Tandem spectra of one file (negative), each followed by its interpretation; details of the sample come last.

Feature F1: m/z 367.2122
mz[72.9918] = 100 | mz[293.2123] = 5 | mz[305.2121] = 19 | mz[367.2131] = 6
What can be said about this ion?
Tentative composition C20H31O6-. CE 27.5.

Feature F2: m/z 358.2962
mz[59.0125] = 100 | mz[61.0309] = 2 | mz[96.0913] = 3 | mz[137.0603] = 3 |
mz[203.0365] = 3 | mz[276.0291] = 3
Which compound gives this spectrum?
Tentative composition C20H40NO4-. CE 27.5.

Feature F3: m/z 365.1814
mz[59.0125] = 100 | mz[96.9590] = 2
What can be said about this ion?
Tentative composition C16H29O9-. CE 27.5.

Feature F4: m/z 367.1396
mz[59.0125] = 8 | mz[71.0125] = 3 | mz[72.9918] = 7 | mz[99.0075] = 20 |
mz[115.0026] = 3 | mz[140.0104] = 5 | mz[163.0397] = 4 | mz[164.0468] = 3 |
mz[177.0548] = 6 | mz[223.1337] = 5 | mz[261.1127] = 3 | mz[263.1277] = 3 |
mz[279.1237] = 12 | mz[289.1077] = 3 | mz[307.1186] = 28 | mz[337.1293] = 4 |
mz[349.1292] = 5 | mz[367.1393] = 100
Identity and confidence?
Ion formula C18H23O8-; adduct and structure open. CE 27.5.

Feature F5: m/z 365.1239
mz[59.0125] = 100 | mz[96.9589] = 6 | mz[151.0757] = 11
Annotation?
Ion formula C18H21O8-; adduct and structure open. CE 27.5.

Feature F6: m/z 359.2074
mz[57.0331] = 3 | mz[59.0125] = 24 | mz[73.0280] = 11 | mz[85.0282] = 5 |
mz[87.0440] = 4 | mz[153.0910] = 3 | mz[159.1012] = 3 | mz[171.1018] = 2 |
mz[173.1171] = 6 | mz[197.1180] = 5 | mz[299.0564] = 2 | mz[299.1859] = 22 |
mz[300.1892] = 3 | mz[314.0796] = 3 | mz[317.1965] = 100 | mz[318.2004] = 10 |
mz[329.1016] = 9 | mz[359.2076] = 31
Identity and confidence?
Ion formula C18H31O7-; adduct and structure open. CE 27.5.

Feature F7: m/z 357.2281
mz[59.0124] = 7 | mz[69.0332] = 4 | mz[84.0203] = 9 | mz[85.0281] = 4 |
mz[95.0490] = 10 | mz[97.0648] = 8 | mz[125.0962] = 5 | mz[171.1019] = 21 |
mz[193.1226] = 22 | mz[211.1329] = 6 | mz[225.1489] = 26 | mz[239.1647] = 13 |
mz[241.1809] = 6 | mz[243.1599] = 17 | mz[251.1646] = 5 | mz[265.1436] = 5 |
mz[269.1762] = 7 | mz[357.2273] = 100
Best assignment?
Tentative composition C19H33O6-. The call may need more than this one scan. CE 27.5.

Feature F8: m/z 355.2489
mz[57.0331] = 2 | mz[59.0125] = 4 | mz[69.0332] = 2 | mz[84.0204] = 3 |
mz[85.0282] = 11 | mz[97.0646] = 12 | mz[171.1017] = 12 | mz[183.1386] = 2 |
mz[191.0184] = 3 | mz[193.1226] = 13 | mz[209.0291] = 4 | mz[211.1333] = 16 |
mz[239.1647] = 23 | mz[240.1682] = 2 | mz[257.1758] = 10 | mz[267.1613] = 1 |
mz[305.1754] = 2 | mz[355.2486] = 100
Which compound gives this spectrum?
Ion formula C20H35O5-; adduct and structure open. CE 27.5.

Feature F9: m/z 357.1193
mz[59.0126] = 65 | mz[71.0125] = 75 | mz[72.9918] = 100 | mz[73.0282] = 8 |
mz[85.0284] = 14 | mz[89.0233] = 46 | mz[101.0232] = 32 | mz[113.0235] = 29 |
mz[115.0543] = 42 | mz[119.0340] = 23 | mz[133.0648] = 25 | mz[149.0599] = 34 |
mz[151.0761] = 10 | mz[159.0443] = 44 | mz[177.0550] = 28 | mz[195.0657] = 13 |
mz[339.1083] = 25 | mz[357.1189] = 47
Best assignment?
Ion C16H21O9-, likely [M-H]- of C16H22O9; structure open. CE 27.5.

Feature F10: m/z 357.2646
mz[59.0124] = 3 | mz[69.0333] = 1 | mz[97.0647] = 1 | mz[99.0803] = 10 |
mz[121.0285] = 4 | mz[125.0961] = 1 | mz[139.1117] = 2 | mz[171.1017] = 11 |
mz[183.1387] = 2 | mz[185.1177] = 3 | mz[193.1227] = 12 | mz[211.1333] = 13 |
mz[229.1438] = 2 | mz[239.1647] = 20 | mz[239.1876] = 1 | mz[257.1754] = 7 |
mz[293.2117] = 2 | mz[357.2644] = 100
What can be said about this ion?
Ion C20H37O5-, likely [M-H]- of C20H38O5; structure open. CE 27.5.

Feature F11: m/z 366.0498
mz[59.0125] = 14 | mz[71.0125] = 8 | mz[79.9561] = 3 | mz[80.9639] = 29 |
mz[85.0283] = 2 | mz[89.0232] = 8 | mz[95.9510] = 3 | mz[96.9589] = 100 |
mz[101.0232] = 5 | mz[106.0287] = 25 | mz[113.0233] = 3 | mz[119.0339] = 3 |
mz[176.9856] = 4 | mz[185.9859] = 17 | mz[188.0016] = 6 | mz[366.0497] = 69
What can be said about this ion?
Ion formula C12H16NO10S-; adduct and structure open. CE 27.5.

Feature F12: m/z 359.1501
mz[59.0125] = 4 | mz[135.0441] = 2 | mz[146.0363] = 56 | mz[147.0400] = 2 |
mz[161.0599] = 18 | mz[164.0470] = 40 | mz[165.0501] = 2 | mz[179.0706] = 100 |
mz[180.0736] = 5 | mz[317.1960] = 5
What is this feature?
Tentative composition C20H23O6-. CE 27.5.

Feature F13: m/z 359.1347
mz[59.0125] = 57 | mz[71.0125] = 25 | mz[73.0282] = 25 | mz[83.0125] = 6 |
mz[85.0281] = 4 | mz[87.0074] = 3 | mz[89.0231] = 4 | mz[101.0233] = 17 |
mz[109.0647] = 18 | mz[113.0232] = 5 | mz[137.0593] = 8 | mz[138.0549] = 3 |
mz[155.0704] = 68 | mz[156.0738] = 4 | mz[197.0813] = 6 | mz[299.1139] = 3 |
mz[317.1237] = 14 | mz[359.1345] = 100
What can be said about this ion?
Ion C16H23O9-, likely [M-H]- of C16H24O9; structure open. CE 27.5.

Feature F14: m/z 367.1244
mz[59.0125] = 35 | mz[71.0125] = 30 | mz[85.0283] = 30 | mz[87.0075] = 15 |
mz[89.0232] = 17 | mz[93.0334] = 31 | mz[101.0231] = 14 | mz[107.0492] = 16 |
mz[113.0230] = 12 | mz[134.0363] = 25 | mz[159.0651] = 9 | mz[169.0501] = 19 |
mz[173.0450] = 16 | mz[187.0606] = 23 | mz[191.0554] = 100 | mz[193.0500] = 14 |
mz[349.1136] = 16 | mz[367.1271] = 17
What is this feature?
Tentative composition C14H23O11-. CE 27.5.

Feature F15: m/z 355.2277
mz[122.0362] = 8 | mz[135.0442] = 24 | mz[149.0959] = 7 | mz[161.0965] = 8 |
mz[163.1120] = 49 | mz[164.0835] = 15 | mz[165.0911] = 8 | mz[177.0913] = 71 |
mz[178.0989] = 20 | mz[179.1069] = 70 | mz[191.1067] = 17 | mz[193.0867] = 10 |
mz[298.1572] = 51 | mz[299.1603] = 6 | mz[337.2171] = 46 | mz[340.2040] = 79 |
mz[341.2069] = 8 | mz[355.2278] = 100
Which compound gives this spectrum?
Losses from the precursor: H2O to 337.2171. By mass alone: 122.0362 C5H4N3O-. CE 27.5.

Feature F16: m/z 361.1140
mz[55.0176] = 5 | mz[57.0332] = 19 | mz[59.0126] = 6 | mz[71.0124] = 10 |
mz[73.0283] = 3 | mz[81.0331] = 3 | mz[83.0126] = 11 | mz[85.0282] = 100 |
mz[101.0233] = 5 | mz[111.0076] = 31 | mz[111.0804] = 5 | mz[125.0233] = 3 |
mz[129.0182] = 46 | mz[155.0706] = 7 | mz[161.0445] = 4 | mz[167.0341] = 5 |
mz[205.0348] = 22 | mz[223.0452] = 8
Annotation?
Tentative composition C15H21O10-. CE 27.5.

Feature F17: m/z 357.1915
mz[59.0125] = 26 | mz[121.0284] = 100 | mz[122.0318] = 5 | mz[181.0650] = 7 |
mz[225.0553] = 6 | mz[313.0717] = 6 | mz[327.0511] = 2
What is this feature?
Tentative composition C18H29O7-. The call may need more than this one scan. CE 27.5.

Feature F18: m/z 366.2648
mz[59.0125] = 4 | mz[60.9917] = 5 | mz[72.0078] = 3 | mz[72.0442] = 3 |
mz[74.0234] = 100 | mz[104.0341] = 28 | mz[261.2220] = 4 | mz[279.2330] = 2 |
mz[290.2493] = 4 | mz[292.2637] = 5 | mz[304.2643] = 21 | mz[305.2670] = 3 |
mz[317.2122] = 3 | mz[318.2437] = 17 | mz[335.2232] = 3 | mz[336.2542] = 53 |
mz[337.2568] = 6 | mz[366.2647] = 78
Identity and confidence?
Ion formula C21H36NO4-; adduct and structure open. CE 27.5.

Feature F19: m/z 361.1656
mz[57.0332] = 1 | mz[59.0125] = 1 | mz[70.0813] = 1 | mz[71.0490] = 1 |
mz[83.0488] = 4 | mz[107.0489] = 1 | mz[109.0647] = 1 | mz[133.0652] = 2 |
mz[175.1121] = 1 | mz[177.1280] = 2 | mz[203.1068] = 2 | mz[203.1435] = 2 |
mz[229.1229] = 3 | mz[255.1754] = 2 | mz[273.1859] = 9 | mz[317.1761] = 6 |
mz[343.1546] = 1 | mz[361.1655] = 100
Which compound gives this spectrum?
Losses from the precursor: CO2 to 317.1761. CE 27.5.

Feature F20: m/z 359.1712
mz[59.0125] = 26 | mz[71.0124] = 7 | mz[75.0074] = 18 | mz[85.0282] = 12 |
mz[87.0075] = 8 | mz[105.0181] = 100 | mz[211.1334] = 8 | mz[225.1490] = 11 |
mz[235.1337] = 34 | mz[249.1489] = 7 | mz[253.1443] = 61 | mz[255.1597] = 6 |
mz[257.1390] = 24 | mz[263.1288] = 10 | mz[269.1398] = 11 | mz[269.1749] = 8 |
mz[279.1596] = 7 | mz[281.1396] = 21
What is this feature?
Tentative composition C17H27O8-. CE 27.5.

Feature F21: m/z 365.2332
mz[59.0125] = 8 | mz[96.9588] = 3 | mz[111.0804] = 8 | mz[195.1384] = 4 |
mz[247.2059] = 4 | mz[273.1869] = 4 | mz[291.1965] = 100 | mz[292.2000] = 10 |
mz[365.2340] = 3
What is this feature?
Tentative formulas, best first: C21H33O5- (35% of fragment height). Top candidate: [M-H]- of C21H34O5. If C21H33O5-: main product ions: 291.1965 C18H27O3-, 273.1869 C18H25O2-. CE 27.5.

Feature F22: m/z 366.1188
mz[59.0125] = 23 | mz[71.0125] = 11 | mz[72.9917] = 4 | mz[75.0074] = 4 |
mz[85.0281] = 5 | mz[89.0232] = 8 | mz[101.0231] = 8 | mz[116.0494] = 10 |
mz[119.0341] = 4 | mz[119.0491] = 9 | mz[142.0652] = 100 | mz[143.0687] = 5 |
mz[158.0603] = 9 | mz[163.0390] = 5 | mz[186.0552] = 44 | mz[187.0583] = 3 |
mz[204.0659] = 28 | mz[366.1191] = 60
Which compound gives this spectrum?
Losses from the precursor: C6H10O5 to 204.0659, C6H12O6 to 186.0552. CE 27.5.

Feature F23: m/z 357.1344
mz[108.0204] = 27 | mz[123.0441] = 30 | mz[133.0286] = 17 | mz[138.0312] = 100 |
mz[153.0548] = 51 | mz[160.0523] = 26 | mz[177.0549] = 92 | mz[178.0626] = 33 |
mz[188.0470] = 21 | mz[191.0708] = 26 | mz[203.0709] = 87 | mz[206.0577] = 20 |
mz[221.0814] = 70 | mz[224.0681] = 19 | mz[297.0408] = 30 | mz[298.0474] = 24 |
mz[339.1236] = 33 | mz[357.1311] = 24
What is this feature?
By mass alone: 138.0312 C5H4N3O2-, 108.0204 C4H2N3O-. CE 27.5.

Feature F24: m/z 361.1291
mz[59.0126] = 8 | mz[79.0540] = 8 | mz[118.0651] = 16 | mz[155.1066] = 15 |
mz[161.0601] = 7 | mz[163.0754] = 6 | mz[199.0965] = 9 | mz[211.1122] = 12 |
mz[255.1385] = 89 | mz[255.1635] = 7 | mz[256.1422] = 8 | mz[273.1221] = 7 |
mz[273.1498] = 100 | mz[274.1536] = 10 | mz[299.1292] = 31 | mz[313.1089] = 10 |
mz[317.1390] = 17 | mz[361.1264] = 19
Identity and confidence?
Ion C19H21O7-, likely [M-H]- of C19H22O7; structure open. CE 27.5.

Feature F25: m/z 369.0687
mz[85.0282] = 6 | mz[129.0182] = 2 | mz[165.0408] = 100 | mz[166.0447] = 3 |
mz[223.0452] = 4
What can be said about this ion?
Ion C13H13N4O9-, likely [M-H]- of C13H14N4O9; structure open. (p = 0.78). CE 27.5.
Annotated peaks: 165.0408 = C5H9O6-

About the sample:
Source given for the study: Passiflora edulis
Instrument: Q Exactive
Dataset: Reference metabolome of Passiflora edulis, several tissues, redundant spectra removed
